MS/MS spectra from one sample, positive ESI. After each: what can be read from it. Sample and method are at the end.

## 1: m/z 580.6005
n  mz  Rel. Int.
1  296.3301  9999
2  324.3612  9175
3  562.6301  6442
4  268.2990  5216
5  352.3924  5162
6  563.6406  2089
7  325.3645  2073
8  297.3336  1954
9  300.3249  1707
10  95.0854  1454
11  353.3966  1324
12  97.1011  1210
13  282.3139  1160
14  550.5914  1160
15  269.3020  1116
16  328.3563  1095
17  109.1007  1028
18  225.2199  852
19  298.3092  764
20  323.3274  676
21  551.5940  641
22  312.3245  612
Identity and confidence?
Ion C38H78NO2+, likely [M+H]+ of C38H77NO2; structure open. Estimated probability 0.81. Eluted at 65.0 min.
Annotated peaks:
- 95.0854: C7H11+
- 97.1011: C7H13+
- 109.1007: C8H13+
- 225.2199: C15H29O+
- 268.2990: C18H38N+
- 282.3139: C19H40N+
- 296.3301: C20H42N+
- 298.3092: C19H40NO+
- 300.3249: C19H42NO+
- 312.3245: C20H42NO+
- 324.3612: C22H46N+
- 328.3563: C21H46NO+
- 352.3924: C24H50N+
- 550.5914: C37H76NO+ (CH2O lost)

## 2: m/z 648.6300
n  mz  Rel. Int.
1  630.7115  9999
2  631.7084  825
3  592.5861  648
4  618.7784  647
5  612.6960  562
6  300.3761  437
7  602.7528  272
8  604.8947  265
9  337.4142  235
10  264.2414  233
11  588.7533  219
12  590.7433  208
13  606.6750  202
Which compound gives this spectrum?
The ion is C42H82NO3+. This scan alone may not settle the call. Eluted at 65.0 min.

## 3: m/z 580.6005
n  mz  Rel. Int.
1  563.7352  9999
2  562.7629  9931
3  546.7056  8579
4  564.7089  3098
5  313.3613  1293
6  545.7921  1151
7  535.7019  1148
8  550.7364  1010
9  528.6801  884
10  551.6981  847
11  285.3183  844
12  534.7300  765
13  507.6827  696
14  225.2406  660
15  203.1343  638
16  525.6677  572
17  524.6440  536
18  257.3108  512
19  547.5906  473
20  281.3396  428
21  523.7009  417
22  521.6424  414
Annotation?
The ion is C38H78NO2+. This scan alone may not settle the call. Eluted at 65.0 min.

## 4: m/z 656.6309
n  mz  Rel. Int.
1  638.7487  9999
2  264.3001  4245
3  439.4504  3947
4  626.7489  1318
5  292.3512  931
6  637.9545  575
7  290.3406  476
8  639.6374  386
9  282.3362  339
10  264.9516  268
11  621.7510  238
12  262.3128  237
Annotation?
Tentative composition C44H82NO2+. This scan alone may not settle the call. Some main peaks are unassigned, so the spectrum may be mixed. Eluted at 64.7 min.

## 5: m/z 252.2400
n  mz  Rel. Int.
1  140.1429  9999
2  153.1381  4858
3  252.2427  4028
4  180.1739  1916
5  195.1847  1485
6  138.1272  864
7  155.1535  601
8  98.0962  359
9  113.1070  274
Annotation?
Ion C15H30N3+, likely [M+H]+ of C15H29N3; structure open. Estimated probability 0.76. Eluted at 64.8 min.
Annotated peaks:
- 138.1272: C9H16N+ (C6H14N2 lost)
- 140.1429: C9H18N+ (C6H12N2 lost)
- 153.1381: C9H17N2+ (C6H13N lost)
- 155.1535: C9H19N2+ (C6H11N lost)
- 180.1739: C12H22N+ (C3H8N2 lost)
- 195.1847: C12H23N2+ (C3H7N lost)
- 252.2427: precursor

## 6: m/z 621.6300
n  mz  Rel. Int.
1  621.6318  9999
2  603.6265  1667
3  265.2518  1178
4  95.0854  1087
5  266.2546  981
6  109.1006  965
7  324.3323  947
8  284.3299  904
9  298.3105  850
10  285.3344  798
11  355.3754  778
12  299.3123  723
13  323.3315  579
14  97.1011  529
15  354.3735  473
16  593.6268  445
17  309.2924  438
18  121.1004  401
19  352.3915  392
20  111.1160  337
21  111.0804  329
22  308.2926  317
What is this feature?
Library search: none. No formula scored well. Low-mass fragments fit 121.1004 C9H13+, 111.1160 C8H15+, 109.1006 C8H13+, 97.1011 C7H13+, 95.0854 C7H11+. Eluted at 65.0 min.

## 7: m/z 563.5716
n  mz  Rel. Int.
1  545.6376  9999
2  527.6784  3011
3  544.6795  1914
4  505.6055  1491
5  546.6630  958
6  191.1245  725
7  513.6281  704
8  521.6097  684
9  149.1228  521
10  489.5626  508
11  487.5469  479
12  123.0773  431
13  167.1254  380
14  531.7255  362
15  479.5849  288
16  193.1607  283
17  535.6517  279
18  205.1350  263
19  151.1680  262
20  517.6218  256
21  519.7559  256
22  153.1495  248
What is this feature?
The ion is C38H75O2+. This scan alone may not settle the call. Eluted at 65.0 min.

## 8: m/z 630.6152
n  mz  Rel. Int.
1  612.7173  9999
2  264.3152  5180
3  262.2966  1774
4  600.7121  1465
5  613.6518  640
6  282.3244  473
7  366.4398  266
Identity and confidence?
The ion is C42H80NO2+. This scan alone may not settle the call. Some main peaks are unassigned, so the spectrum may be mixed. Eluted at 65.0 min.

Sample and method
Organism: Homo sapiens
Instrument: LTQ Orbitrap Velos
Preparation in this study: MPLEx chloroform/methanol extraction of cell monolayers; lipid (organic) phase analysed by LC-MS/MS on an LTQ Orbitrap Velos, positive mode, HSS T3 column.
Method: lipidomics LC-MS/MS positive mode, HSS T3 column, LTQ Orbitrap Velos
Treatment: mock infection
Material: primary human airway epithelial cells
Time: 36 h
Project: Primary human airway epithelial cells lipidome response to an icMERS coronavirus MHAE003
